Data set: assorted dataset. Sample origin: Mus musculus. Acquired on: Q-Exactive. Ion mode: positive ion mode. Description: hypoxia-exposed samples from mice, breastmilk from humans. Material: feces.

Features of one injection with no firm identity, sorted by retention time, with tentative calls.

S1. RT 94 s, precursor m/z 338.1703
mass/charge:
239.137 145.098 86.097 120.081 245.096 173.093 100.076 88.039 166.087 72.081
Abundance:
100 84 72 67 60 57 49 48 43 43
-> The ion is C16H24N3O5+.
Annotated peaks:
  72.081 = C4H10N+
  86.097 = C5H12N+
  88.039 = C3H6NO2+
  100.076 = C5H10NO+
  120.081 = C8H10N+
  145.098 = C6H13N2O2+
  166.087 = C9H12NO2+
  173.093 = C7H13N2O3+

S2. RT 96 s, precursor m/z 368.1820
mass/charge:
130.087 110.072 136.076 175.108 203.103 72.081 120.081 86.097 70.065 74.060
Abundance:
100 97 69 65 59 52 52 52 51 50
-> [M+H]+ of C17H25N3O6; a weak lead is Thr-Thr-Phe, CC(O)C(N)C(=O)NC(C(=O)NC(Cc1ccccc1)C(=O)O)C(C)O or something close to it. Class: Polypeptides.
Annotated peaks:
  70.065 = C4H8N+
  72.081 = C4H10N+
  74.060 = C3H8NO+
  86.097 = C5H12N+
  110.072 = C5H8N3+
  120.081 = C8H10N+
  130.087 = C6H12NO2+
  136.076 = C8H10NO+
  175.108 = C7H15N2O3+
  203.103 = C8H15N2O4+
Possible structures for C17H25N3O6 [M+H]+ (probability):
  Thr-Thr-Phe, CC(O)C(N)C(=O)NC(C(=O)NC(Cc1ccccc1)C(=O)O)C(C)O 0.65
  none of these 0.35

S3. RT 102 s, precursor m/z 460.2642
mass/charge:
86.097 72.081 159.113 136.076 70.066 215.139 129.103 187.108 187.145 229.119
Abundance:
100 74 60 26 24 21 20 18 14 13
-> By mass alone: 159.113 C7H15N2O2+, 136.076 C8H10NO+, 129.103 C6H13N2O+, 86.097 C5H12N+, 72.081 C4H10N+, 70.066 C4H8N+.

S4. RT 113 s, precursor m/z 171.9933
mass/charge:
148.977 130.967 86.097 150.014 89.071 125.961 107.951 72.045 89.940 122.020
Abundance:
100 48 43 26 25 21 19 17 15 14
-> Reads as inorganic or metal-containing ion.

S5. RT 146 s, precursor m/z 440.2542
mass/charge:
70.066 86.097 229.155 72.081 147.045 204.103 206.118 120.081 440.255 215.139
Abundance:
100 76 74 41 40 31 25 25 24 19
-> Tentative composition C25H34N3O4+.
Annotated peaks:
  70.066 = C4H8N+
  72.081 = C4H10N+
  86.097 = C5H12N+
  120.081 = C8H10N+
  147.045 = C9H7O2+
  204.103 = C12H14NO2+
  206.118 = C12H16NO2+
  215.139 = C10H19N2O3+
  229.155 = C11H21N2O3+
  440.255 = C25H34N3O4+ (precursor)

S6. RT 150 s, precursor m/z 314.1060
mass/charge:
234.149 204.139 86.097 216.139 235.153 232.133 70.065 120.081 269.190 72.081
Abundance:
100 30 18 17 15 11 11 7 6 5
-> Neutral losses: SO3 to 234.149. Candidate ion formulas, none certain: C14H20NO5S+ 0.63. If right, neutral C14H19NO5S, [M+H]+. Assuming C14H20NO5S+: fragment formulas: 234.149 C14H20NO2+, 232.133 C14H18NO2+, 216.139 C14H18NO+, 204.139 C13H18NO+, 120.081 C8H10N+, 86.097 C5H12N+, 72.081 C4H10N+, 70.065 C4H8N+.

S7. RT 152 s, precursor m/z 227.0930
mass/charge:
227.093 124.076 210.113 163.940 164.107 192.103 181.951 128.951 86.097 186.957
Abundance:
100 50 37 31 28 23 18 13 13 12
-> Tentative composition C12H11N4O+. The call may need more than this one scan. Some main peaks are unassigned, so the spectrum may be mixed.

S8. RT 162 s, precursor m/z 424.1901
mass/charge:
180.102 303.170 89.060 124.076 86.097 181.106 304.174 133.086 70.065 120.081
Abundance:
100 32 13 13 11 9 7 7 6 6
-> By mass alone: 133.086 C6H13O3+, 124.076 C7H10NO+, 120.081 C8H10N+, 89.060 C4H9O2+, 86.097 C5H12N+, 70.065 C4H8N+. Candidate ion formulas, none certain: C20H30N3O5S+ 0.48.

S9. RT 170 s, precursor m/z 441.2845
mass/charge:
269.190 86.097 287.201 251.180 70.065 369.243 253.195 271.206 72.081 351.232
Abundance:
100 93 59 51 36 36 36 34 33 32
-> By mass alone: 86.097 C5H12N+, 72.081 C4H10N+, 70.065 C4H8N+.

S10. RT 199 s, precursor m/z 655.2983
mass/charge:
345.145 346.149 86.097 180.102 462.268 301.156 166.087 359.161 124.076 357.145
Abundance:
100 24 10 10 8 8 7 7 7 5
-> By mass alone: 124.076 C7H10NO+, 86.097 C5H12N+. Candidate ion formulas, none certain: C33H43N4O10+ 0.09.

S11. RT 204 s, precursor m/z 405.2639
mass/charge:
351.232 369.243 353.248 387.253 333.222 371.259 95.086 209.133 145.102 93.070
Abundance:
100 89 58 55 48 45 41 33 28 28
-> Neutral losses: H2O to 387.253, 2 H2O to 369.243, 3 H2O to 351.232. By mass alone: 145.102 C11H13+, 95.086 C7H11+, 93.070 C7H9+.

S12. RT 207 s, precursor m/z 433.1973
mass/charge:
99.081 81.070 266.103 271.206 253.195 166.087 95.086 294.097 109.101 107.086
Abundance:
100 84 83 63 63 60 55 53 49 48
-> Tentative composition C22H29N2O7+. A better scan would help confirm this.
Annotated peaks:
  81.070 = C6H9+
  95.086 = C7H11+
  99.081 = C6H11O+
  107.086 = C8H11+
  109.101 = C8H13+
  166.087 = C9H12NO2+
  253.195 = C19H25+
  266.103 = C13H16NO5+
  271.206 = C19H27O+
  294.097 = C14H16NO6+

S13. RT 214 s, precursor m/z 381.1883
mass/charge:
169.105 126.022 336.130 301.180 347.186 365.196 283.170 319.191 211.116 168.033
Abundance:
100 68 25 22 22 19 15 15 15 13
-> Neutral losses: C2H7N to 336.130.

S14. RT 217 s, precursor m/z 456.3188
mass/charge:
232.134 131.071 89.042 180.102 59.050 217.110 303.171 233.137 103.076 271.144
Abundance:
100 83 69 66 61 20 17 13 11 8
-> Tentative composition C21H46NO9+.
Annotated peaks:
  59.050 = C3H7O+
  103.076 = C5H11O2+
  131.071 = C6H11O3+
  180.102 = C10H14NO2+
  217.110 = C13H15NO2+•
  232.134 = C14H18NO2+

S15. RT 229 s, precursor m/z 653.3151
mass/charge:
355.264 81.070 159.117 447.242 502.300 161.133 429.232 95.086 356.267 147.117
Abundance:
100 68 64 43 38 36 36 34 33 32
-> By mass alone: 161.133 C12H17+, 159.117 C12H15+, 147.117 C11H15+, 95.086 C7H11+, 81.070 C6H9+.

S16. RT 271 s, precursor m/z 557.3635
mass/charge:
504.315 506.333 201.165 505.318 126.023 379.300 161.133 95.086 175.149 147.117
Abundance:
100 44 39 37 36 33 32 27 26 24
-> Ion C29H53N2O6S+, likely [M+NH4]+ of C29H49NO6S; structure open.
Annotated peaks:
  95.086 = C7H11+
  126.023 = C2H8NO3S+
  147.117 = C11H15+
  161.133 = C12H17+
  175.149 = C13H19+
  201.165 = C15H21+
  504.315 = C29H46NO4S+ (loss of 2 H2O + NH3)

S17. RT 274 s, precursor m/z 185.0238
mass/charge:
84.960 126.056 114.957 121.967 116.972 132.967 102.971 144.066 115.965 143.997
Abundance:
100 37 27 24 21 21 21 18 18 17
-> Reads as calcium adduct ion (CaC5H9N2O3+).

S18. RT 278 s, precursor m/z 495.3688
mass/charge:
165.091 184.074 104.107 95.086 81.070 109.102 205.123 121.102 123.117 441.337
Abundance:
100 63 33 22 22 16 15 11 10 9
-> By mass alone: 123.117 C9H15+, 121.102 C9H13+, 109.102 C8H13+, 104.107 C5H14NO+, 95.086 C7H11+, 81.070 C6H9+.

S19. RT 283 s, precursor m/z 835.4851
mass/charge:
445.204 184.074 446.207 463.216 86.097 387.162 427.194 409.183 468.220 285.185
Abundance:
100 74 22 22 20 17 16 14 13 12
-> By mass alone: 86.097 C5H12N+.

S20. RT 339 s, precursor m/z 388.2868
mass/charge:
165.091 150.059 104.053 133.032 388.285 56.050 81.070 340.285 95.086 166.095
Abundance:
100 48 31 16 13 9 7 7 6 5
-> Tentative composition C24H38NO3+.
Annotated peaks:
  56.050 = C3H6N+
  81.070 = C6H9+
  95.086 = C7H11+
  165.091 = C10H13O2+
  388.285 = C24H38NO3+ (precursor)

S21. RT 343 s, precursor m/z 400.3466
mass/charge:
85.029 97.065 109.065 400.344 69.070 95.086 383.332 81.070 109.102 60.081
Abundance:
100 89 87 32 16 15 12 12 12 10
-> By mass alone: 109.102 C8H13+, 109.065 C7H9O+, 97.065 C6H9O+, 95.086 C7H11+, 85.029 C4H5O2+, 81.070 C6H9+, 69.070 C5H9+, 60.081 C3H10N+.

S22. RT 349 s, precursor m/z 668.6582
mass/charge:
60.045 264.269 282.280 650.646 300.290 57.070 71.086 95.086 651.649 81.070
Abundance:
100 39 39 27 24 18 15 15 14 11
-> Probably Cer 42:0;O3, C42H85NO4, as [M+H]+.
Annotated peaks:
  57.070 = C4H9+
  60.045 = C2H6NO+
  71.086 = C5H11+
  81.070 = C6H9+
  95.086 = C7H11+
  264.269 = C18H34N+
  282.280 = C18H36NO+
  300.290 = C18H38NO2+
  650.646 = C42H84NO3+ (loss of H2O)

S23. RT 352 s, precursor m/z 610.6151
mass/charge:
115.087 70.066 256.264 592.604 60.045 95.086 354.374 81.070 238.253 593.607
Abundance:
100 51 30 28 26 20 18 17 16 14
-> The ion is C39H80NO3+. Class: Sphingolipids.
Annotated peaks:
  60.045 = C2H6NO+
  70.066 = C4H8N+
  81.070 = C6H9+
  95.086 = C7H11+
  238.253 = C16H32N+
  256.264 = C16H34NO+
  354.374 = C23H48NO+
  592.604 = C39H78NO2+ (loss of H2O)

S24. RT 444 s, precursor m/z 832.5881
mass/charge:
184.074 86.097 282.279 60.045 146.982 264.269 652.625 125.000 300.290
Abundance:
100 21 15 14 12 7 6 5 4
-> Ion C48H83NO8P+, likely [M+H]+ of C48H82NO8P; structure open. Class: Glycerophospholipids.
Annotated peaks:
  60.045 = C2H6NO+
  86.097 = C5H12N+
  125.000 = C2H6O4P+
  184.074 = C5H15NO4P+
  264.269 = C18H34N+
  282.279 = C18H36NO+

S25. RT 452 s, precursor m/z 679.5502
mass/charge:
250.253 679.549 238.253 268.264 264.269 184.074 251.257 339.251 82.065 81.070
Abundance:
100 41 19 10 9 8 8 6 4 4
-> Tentative composition C39H76NaO7+. This ion alone may not settle the call. Some main peaks are unassigned, so the spectrum may be mixed.
